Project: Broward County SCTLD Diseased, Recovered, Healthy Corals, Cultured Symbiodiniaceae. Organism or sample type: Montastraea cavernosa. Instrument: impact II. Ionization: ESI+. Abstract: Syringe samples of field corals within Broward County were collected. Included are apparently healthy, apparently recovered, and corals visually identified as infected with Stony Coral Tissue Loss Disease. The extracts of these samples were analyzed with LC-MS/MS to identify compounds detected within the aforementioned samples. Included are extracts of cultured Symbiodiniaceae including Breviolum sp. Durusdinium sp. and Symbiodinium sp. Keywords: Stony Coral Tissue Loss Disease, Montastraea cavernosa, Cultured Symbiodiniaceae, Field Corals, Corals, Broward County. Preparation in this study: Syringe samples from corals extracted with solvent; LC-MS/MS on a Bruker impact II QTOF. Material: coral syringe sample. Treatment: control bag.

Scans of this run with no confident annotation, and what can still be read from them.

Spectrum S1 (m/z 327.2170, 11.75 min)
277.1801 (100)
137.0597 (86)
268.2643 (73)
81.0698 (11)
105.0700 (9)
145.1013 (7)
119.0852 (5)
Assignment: C18H31O5+; most likely C18H30O5 as [M+H]+. No structure assigned. This scan alone may not settle the call.
Annotated peaks: 81.0698 C6H9+; 105.0700 C8H9+; 119.0852 C9H11+; 137.0597 C8H9O2+; 145.1013 C11H13+; 277.1801 C17H25O3+
Possible structures for C18H30O5 [M+H]+ (probability): 11-(2-methoxy-3,4-dimethyl-5-oxofuran-2-yl)undecanoic acid, COC1(CCCCCCCCCCC(=O)O)OC(=O)C(C)=C1C (0.34); COC(=O)CCCCCCCCCCC1(O)OC(=O)C(C)=C1C (0.09); other (0.57)

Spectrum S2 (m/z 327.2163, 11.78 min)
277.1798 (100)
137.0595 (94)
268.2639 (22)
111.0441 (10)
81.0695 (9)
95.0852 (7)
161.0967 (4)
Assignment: Best ion formula, uncertain: C18H31O5+.
Annotated peaks: 81.0695 C6H9+; 95.0852 C7H11+; 111.0441 C6H7O2+; 137.0595 C8H9O2+; 161.0967 C11H13O+; 277.1798 C17H25O3+
Possible structures for C18H30O5 [M+H]+ (probability): 11-(2-methoxy-3,4-dimethyl-5-oxofuran-2-yl)undecanoic acid, COC1(CCCCCCCCCCC(=O)O)OC(=O)C(C)=C1C (0.23); COC(=O)CCCCCCCCCCC1(O)OC(=O)C(C)=C1C (0.06); other (0.71)

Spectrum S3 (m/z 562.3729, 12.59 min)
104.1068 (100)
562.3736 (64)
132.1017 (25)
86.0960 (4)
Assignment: Tentatively LDGCC 22:6, CCC=CCC=CCC=CCC=CCC=CCC=CCCC(=O)OCC(O)COC(OCC[N+](C)(C)C)C(=O)[O-] or a related isomer (C32H51NO7, [M+H]+). Likely class: Glycerolipids.
Annotated peaks: 86.0960 C5H12N+; 104.1068 C5H14NO+; 132.1017 C6H14NO2+; 562.3736 precursor
Possible structures for C32H51NO7 [M+H]+ (probability): LDGCC 22:6, CCC=CCC=CCC=CCC=CCC=CCC=CCCC(=O)OCC(O)COC(OCC[N+](C)(C)C)C(=O)[O-] (0.67); CCC=CCC=CCC=CCC=CCC=CCC=CCCC(=O)OC(CO)COC(OCC[N+](C)(C)C)C(=O)[O-] (in silico) (0.03); other (0.30)

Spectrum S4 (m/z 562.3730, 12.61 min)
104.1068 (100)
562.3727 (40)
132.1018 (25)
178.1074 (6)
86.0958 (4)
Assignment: Tentatively LDGCC 22:6, CCC=CCC=CCC=CCC=CCC=CCC=CCCC(=O)OCC(O)COC(OCC[N+](C)(C)C)C(=O)[O-] or a related isomer (C32H51NO7, [M+H]+). Likely class: Glycerolipids.
Annotated peaks: 86.0958 C5H12N+; 104.1068 C5H14NO+; 132.1018 C6H14NO2+; 178.1074 C7H16NO4+; 562.3727 precursor
Possible structures for C32H51NO7 [M+H]+ (probability): LDGCC 22:6, CCC=CCC=CCC=CCC=CCC=CCC=CCCC(=O)OCC(O)COC(OCC[N+](C)(C)C)C(=O)[O-] (0.66); CCC=CCC=CCC=CCC=CCC=CCC=CCCC(=O)OC(CO)COC(OCC[N+](C)(C)C)C(=O)[O-] (in silico) (0.03); other (0.31)

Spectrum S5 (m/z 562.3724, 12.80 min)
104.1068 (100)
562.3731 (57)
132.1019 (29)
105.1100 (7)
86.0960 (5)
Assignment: Tentatively LDGCC 22:6, CCC=CCC=CCC=CCC=CCC=CCC=CCCC(=O)OCC(O)COC(OCC[N+](C)(C)C)C(=O)[O-] or a related isomer (C32H51NO7, [M+H]+).
Annotated peaks: 86.0960 C5H12N+; 104.1068 C5H14NO+; 132.1019 C6H14NO2+; 562.3731 precursor
Possible structures for C32H51NO7 [M+H]+ (probability): LDGCC 22:6, CCC=CCC=CCC=CCC=CCC=CCC=CCCC(=O)OCC(O)COC(OCC[N+](C)(C)C)C(=O)[O-] (0.66); CCC=CCC=CCC=CCC=CCC=CCC=CCCC(=O)OC(CO)COC(OCC[N+](C)(C)C)C(=O)[O-] (in silico) (0.03); other (0.31)

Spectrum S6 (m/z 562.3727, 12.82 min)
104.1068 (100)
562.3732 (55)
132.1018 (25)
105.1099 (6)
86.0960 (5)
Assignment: Tentatively LDGCC 22:6, CCC=CCC=CCC=CCC=CCC=CCC=CCCC(=O)OCC(O)COC(OCC[N+](C)(C)C)C(=O)[O-] or a related isomer (C32H51NO7, [M+H]+). Likely class: Glycerolipids.
Annotated peaks: 86.0960 C5H12N+; 104.1068 C5H14NO+; 132.1018 C6H14NO2+; 562.3732 precursor
Possible structures for C32H51NO7 [M+H]+ (probability): LDGCC 22:6, CCC=CCC=CCC=CCC=CCC=CCC=CCCC(=O)OCC(O)COC(OCC[N+](C)(C)C)C(=O)[O-] (0.66); CCC=CCC=CCC=CCC=CCC=CCC=CCCC(=O)OC(CO)COC(OCC[N+](C)(C)C)C(=O)[O-] (in silico) (0.03); other (0.31)

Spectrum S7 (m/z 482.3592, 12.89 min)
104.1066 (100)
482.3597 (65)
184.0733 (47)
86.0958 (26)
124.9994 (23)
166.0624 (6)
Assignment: Probably LPC O-16:0, C24H52NO6P, as [M+H]+.
Annotated peaks: 86.0958 C5H12N+; 104.1066 C5H14NO+; 124.9994 C2H6O4P+; 166.0624 C5H13NO3P+; 184.0733 C5H15NO4P+; 482.3597 precursor

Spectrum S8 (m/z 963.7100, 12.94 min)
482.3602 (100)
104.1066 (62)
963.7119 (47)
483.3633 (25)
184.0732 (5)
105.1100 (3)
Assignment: Best ion formula, uncertain: C48H105N2O12P2+. Likely class: Glycerophospholipids.
Annotated peaks: 104.1066 C5H14NO+; 184.0732 C5H15NO4P+; 963.7119 precursor

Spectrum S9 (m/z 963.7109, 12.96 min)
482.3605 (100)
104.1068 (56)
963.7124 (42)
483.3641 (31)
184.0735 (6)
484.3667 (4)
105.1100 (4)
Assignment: Best ion formula, uncertain: C48H105N2O12P2+. Likely class: Glycerophospholipids.
Annotated peaks: 104.1068 C5H14NO+; 184.0735 C5H15NO4P+; 963.7124 precursor

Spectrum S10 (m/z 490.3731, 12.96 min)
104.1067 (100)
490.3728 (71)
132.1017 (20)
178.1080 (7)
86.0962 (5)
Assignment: [M+H]+ of C26H51NO7; probably LDGCC 16:0, CCCCCCCCCCCCCCCC(=O)OCC(O)COC(OCC[N+](C)(C)C)C(=O)[O-] or a near isomer.
Annotated peaks: 86.0962 C5H12N+; 104.1067 C5H14NO+; 132.1017 C6H14NO2+; 178.1080 C7H16NO4+; 490.3728 precursor
Possible structures for C26H51NO7 [M+H]+ (probability): LDGCC 16:0, CCCCCCCCCCCCCCCC(=O)OCC(O)COC(OCC[N+](C)(C)C)C(=O)[O-] (0.84); other (0.16)

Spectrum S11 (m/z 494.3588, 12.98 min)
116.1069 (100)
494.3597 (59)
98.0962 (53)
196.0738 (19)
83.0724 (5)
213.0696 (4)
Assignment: Best ion formula, uncertain: C25H53NO6P+. Likely class: Glycerophospholipids.
Annotated peaks: 98.0962 C6H12N+; 116.1069 C6H14NO+; 196.0738 C6H15NO4P+; 494.3597 precursor

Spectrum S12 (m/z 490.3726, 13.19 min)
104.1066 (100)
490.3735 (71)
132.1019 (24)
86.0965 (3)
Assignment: [M+H]+ of C26H51NO7; probably LDGCC 16:0, CCCCCCCCCCCCCCCC(=O)OCC(O)COC(OCC[N+](C)(C)C)C(=O)[O-] or a near isomer.
Annotated peaks: 104.1066 C5H14NO+; 132.1019 C6H14NO2+; 490.3735 precursor
Possible structures for C26H51NO7 [M+H]+ (probability): LDGCC 16:0, CCCCCCCCCCCCCCCC(=O)OCC(O)COC(OCC[N+](C)(C)C)C(=O)[O-] (0.84); other (0.16)

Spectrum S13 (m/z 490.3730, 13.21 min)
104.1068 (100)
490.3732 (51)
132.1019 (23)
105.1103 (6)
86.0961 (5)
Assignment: [M+H]+ of C26H51NO7; probably LDGCC 16:0, CCCCCCCCCCCCCCCC(=O)OCC(O)COC(OCC[N+](C)(C)C)C(=O)[O-] or a near isomer.
Annotated peaks: 86.0961 C5H12N+; 104.1068 C5H14NO+; 132.1019 C6H14NO2+; 490.3732 precursor
Possible structures for C26H51NO7 [M+H]+ (probability): LDGCC 16:0, CCCCCCCCCCCCCCCC(=O)OCC(O)COC(OCC[N+](C)(C)C)C(=O)[O-] (0.84); other (0.16)

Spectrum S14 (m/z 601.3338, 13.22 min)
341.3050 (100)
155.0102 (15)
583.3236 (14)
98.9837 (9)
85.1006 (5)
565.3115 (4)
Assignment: Probably LPI 18:0, C27H53O12P, as [M+H]+.
Annotated peaks: 85.1006 C6H13+; 98.9837 H4O4P+; 155.0102 C3H8O5P+; 341.3050 C21H41O3+; 583.3236 C27H52O11P+

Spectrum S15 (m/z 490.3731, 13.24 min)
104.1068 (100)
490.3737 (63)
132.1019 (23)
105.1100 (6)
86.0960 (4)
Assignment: [M+H]+ of C26H51NO7; probably LDGCC 16:0, CCCCCCCCCCCCCCCC(=O)OCC(O)COC(OCC[N+](C)(C)C)C(=O)[O-] or a near isomer.
Annotated peaks: 104.1068 C5H14NO+; 132.1019 C6H14NO2+; 490.3737 precursor
Possible structures for C26H51NO7 [M+H]+ (probability): LDGCC 16:0, CCCCCCCCCCCCCCCC(=O)OCC(O)COC(OCC[N+](C)(C)C)C(=O)[O-] (0.84); other (0.16)

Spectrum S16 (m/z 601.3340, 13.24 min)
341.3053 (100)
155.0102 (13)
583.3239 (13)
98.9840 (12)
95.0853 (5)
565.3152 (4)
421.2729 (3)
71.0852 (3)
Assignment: Probably LPI 18:0, C27H53O12P, as [M+H]+.
Annotated peaks: 95.0853 C7H11+; 98.9840 H4O4P+; 155.0102 C3H8O5P+; 341.3053 C21H41O3+; 565.3152 C27H50O10P+; 583.3239 C27H52O11P+

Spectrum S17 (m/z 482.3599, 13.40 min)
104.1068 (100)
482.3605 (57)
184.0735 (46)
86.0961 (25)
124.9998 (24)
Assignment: Probably LPC O-16:0, C24H52NO6P, as [M+H]+.
Annotated peaks: 86.0961 C5H12N+; 104.1068 C5H14NO+; 124.9998 C2H6O4P+; 184.0735 C5H15NO4P+; 482.3605 precursor

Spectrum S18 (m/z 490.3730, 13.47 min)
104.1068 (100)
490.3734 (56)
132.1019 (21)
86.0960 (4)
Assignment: [M+H]+ of C26H51NO7; probably LDGCC 16:0, CCCCCCCCCCCCCCCC(=O)OCC(O)COC(OCC[N+](C)(C)C)C(=O)[O-] or a near isomer.
Annotated peaks: 86.0960 C5H12N+; 104.1068 C5H14NO+; 132.1019 C6H14NO2+; 490.3734 precursor
Possible structures for C26H51NO7 [M+H]+ (probability): LDGCC 16:0, CCCCCCCCCCCCCCCC(=O)OCC(O)COC(OCC[N+](C)(C)C)C(=O)[O-] (0.84); other (0.16)

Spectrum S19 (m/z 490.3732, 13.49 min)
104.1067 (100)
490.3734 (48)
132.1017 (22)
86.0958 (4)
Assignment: [M+H]+ of C26H51NO7; probably LDGCC 16:0, CCCCCCCCCCCCCCCC(=O)OCC(O)COC(OCC[N+](C)(C)C)C(=O)[O-] or a near isomer.
Annotated peaks: 86.0958 C5H12N+; 104.1067 C5H14NO+; 132.1017 C6H14NO2+; 490.3734 precursor
Possible structures for C26H51NO7 [M+H]+ (probability): LDGCC 16:0, CCCCCCCCCCCCCCCC(=O)OCC(O)COC(OCC[N+](C)(C)C)C(=O)[O-] (0.84); other (0.16)

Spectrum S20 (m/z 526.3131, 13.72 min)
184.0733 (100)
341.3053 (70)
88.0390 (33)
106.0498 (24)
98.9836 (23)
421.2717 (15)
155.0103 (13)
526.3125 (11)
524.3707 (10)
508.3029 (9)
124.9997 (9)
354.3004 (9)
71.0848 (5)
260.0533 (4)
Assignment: A weak lead: LPS 18:0, C24H48NO9P, [M+H]+.
Annotated peaks: 71.0848 C5H11+; 88.0390 C3H6NO2+; 98.9836 H4O4P+; 106.0498 C3H8NO3+; 124.9997 C2H6O4P+; 155.0103 C3H8O5P+; 184.0733 C5H15NO4P+; 341.3053 C21H41O3+; 354.3004 C21H40NO3+; 421.2717 C21H42O6P+; 508.3029 C24H47NO8P+; 526.3125 precursor

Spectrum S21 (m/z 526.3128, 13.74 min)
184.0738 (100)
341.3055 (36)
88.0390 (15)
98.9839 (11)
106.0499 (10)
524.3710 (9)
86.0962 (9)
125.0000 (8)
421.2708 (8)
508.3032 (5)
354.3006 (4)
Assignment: A weak lead: LPS 18:0, C24H48NO9P, [M+H]+.
Annotated peaks: 86.0962 C5H12N+; 88.0390 C3H6NO2+; 98.9839 H4O4P+; 106.0499 C3H8NO3+; 125.0000 C2H6O4P+; 184.0738 C5H15NO4P+; 341.3055 C21H41O3+; 354.3006 C21H40NO3+; 421.2708 C21H42O6P+; 508.3032 C24H47NO8P+

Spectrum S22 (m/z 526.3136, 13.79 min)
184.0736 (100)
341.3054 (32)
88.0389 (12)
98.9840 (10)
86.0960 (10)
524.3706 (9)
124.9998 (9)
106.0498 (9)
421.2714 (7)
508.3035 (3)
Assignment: A weak lead: LPS 18:0, C24H48NO9P, [M+H]+.
Annotated peaks: 86.0960 C5H12N+; 88.0389 C3H6NO2+; 98.9840 H4O4P+; 106.0498 C3H8NO3+; 124.9998 C2H6O4P+; 184.0736 C5H15NO4P+; 341.3054 C21H41O3+; 421.2714 C21H42O6P+

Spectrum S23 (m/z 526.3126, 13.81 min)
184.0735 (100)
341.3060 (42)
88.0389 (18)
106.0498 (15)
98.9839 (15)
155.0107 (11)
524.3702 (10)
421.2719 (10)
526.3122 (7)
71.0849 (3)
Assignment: A weak lead: LPS 18:0, C24H48NO9P, [M+H]+.
Annotated peaks: 88.0389 C3H6NO2+; 98.9839 H4O4P+; 106.0498 C3H8NO3+; 155.0107 C3H8O5P+; 184.0735 C5H15NO4P+; 341.3060 C21H41O3+; 421.2719 C21H42O6P+; 526.3122 precursor

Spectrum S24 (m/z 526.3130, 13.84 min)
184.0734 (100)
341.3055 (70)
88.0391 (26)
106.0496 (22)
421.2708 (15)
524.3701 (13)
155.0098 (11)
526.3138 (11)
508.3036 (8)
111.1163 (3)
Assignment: A weak lead: LPS 18:0, C24H48NO9P, [M+H]+.
Annotated peaks: 88.0391 C3H6NO2+; 106.0496 C3H8NO3+; 155.0098 C3H8O5P+; 184.0734 C5H15NO4P+; 341.3055 C21H41O3+; 421.2708 C21H42O6P+; 508.3036 C24H47NO8P+; 526.3138 precursor

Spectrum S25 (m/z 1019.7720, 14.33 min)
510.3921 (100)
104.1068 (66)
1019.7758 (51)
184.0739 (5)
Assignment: Best ion formula, uncertain: C52H113N2O12P2+.
Annotated peaks: 104.1068 C5H14NO+; 184.0739 C5H15NO4P+; 1019.7758 precursor

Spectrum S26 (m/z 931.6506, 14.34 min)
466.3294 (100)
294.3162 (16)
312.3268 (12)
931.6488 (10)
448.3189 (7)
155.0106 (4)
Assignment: Best ion formula, uncertain: C46H97N2O12P2+.
Annotated peaks: 155.0106 C3H8O5P+; 294.3162 C20H40N+; 312.3268 C20H42NO+; 931.6488 precursor

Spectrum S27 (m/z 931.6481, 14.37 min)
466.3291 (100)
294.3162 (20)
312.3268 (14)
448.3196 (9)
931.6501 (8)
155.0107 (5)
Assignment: Best ion formula, uncertain: C46H97N2O12P2+.
Annotated peaks: 155.0107 C3H8O5P+; 294.3162 C20H40N+; 312.3268 C20H42NO+; 931.6501 precursor

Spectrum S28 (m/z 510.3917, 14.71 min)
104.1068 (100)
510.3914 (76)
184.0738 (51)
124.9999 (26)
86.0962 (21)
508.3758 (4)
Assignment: Probably LPC O-18:0, C26H56NO6P, as [M+H]+.
Annotated peaks: 86.0962 C5H12N+; 104.1068 C5H14NO+; 124.9999 C2H6O4P+; 184.0738 C5H15NO4P+; 510.3914 precursor

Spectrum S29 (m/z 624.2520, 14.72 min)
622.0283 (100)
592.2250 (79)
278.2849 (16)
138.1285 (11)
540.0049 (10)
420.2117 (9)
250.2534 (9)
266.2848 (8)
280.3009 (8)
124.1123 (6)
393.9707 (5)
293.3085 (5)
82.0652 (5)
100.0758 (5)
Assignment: Mass differences fit CH4O to 592.2250. Fragments with one fitting formula: 138.1285 C9H16N+, 124.1123 C8H14N+, 82.0652 C5H8N+.
